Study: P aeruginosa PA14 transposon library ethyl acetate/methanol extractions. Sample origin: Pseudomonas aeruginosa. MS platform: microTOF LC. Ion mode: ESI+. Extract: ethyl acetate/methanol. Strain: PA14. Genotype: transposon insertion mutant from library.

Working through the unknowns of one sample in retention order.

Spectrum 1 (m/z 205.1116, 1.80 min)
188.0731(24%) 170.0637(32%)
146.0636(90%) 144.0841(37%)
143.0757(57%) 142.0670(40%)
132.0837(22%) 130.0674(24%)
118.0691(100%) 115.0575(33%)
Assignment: Likely calcium adduct ion: CaC6H19N3O2+.

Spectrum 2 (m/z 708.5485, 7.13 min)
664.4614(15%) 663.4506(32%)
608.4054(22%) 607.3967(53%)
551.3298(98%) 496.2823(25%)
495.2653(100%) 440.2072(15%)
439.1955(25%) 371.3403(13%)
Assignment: Ion formula probably C38H79NO8P+. Another ion of the same compound would help confirm this. Some main peaks are unassigned, so the spectrum may be mixed.

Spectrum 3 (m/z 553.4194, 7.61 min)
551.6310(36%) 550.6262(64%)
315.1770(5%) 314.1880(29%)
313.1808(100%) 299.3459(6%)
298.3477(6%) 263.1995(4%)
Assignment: Ion formula probably C34H58NaO4+. A better scan would help confirm this.
Annotated peaks: 313.1808 C18H26NaO3+
Ranked candidates for C34H58O4 [M+Na]+: 7-tetradecanoyloxyicosa-8,11,14,17-tetraenoic acid, CCC=CCC=CCC=CCC=CC(CCCCCC(=O)O)OC(=O)CCCCCCCCCCCCC 0.24; none of these 0.76

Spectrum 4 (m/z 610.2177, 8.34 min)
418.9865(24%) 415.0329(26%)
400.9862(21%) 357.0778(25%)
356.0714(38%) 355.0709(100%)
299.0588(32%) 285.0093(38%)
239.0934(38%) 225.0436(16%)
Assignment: Reads as siloxane background ion. A better scan would help confirm this.
